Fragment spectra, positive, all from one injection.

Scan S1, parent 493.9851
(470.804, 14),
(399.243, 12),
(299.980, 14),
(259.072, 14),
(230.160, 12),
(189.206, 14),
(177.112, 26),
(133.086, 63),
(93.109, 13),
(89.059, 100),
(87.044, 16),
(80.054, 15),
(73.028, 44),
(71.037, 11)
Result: No annotation. The spectrum may be mixed. Eluted at 6.4 min. CE 35.

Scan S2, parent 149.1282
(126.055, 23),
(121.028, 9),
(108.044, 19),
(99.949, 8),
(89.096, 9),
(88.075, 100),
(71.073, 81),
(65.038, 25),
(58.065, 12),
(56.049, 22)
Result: C6H17N2O2+; most likely C6H16N2O2 as [M+H]+. No structure assigned. The spectrum may be mixed. Eluted at 6.3 min. CE 35.
Peak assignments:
- 56.049 C3H6N+ (C3H11NO2 lost)
- 58.065 C3H8N+ (C3H9NO2 lost)
- 65.038 C5H5+ (CH12N2O2 lost)
- 88.075 C4H10NO+ (C2H7NO lost)
- 89.096 C5H13O+ (CH4N2O lost)
Structure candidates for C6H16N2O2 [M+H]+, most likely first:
- N,N,N',N'-tetramethylethane-1,2-diamine oxide, C[N+](C)([O-])CC[N+](C)(C)[O-] (in silico), p=0.19
- N'-ethyl-N-methylpropane-1,3-diamine oxide, CC[NH+]([O-])CCC[NH+](C)[O-], p=0.08
- N-ethyl-N-[2-[ethyl(hydroxy)amino]ethyl]hydroxylamine, CCN(O)CCN(O)CC, p=0.07
- none of these, p=0.66

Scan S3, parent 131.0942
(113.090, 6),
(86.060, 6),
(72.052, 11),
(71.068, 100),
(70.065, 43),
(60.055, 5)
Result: Unknown. The spectrum may be mixed. Eluted at 6.2 min. CE 35.

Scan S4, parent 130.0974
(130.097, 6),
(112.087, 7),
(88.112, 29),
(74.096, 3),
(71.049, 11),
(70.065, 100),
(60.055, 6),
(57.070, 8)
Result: C5H12N3O+; most likely C5H11N3O as [M+H]+. No structure assigned. The spectrum may be mixed. Eluted at 6.4 min. CE 35.
Peak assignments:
- 57.070 C4H9+ (CH3N3O lost)
- 70.065 C4H8N+ (CH4N2O lost)
- 71.049 C4H7O+ (CH5N3 lost)
- 112.087 C5H10N3+ (H2O lost)
- 130.097 C5H12N3O+ precursor
Structure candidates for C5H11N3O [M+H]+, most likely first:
- 4-guanidinobutanal, N=C(N)NCCCC=O, p=0.30
- 2-hydroxypyrrolidine-1-carboximidamide, N=C(N)N1CCCC1O, p=0.15
- none of these, p=0.55

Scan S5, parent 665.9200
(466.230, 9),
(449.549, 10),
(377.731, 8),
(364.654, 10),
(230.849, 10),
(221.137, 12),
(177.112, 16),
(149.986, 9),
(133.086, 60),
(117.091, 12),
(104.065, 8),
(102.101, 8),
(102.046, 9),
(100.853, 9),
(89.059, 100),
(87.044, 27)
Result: Unassigned. The spectrum may be mixed. Eluted at 6.3 min. CE 35.

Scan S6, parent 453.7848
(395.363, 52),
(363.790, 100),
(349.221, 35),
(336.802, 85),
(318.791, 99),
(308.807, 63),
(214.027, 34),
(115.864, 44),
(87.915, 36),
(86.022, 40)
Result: Reads as inorganic or metal-containing ion. Eluted at 6.3 min. CE 35.

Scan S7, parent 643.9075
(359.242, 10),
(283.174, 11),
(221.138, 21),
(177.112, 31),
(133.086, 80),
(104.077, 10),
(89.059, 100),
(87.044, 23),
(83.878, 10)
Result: Not annotated. The spectrum may be mixed. Eluted at 6.2 min. CE 35.

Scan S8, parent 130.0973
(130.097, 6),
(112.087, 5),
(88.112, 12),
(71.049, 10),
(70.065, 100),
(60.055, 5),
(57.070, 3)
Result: C5H12N3O+; most likely C5H11N3O as [M+H]+. No structure assigned. The spectrum may be mixed. Eluted at 6.3 min. CE 35.
Peak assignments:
- 70.065 C4H8N+ (CH4N2O lost)
- 71.049 C4H7O+ (CH5N3 lost)
- 112.087 C5H10N3+ (H2O lost)
- 130.097 C5H12N3O+ precursor
Structure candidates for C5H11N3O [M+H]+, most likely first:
- 4-guanidinobutanal, N=C(N)NCCCC=O, p=0.30
- 2-hydroxypyrrolidine-1-carboximidamide, N=C(N)N1CCCC1O, p=0.15
- none of these, p=0.55

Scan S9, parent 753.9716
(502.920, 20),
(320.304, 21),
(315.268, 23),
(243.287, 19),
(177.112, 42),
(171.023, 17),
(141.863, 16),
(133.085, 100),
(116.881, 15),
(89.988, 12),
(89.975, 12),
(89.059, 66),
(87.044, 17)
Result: No annotation. The spectrum may be mixed. Eluted at 6.4 min. CE 35.

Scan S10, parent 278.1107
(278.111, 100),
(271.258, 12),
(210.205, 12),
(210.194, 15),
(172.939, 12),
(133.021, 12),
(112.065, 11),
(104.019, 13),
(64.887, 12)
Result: The ion is C11H17N3NaO4+. Another ion of the same compound would help confirm this. Eluted at 6.3 min. CE 35.

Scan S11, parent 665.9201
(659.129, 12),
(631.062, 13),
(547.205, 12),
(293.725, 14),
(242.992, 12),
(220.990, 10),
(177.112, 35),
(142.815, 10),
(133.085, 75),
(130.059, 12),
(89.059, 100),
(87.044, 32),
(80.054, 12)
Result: No annotation. The spectrum may be mixed. Eluted at 6.3 min. CE 35.

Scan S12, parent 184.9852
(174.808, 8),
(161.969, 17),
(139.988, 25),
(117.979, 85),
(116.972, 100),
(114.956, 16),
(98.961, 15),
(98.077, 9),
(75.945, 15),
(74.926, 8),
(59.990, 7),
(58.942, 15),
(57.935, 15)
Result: Reads as inorganic or metal-containing ion. Eluted at 6.3 min. CE 35.

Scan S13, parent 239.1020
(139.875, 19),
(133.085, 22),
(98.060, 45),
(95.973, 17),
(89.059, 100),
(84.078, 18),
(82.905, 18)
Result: Ion formula probably C11H15N2O4+. The spectrum may be mixed. Eluted at 6.3 min. CE 35.
Peak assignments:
- 89.059 C4H9O2+
- 98.060 C5H8NO+

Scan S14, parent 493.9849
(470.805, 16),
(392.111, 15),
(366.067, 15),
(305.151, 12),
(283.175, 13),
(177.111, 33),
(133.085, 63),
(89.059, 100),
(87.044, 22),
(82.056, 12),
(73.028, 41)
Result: Unknown. The spectrum may be mixed. Eluted at 6.3 min. CE 35.

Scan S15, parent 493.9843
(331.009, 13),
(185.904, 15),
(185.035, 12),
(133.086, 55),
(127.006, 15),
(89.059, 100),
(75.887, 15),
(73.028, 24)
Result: No annotation. The spectrum may be mixed. Eluted at 6.2 min. CE 35.

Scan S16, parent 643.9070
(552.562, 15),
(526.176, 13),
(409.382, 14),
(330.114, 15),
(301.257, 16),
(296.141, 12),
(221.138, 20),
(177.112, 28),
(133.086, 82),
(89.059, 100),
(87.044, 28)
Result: Not annotated. The spectrum may be mixed. Eluted at 6.3 min. CE 35.

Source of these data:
Instrument: Obitrap ID-X Tribrid
Sample: method: HILIC, positive ESI, metabolomics; run type: pooled QC; material: Bone
Project: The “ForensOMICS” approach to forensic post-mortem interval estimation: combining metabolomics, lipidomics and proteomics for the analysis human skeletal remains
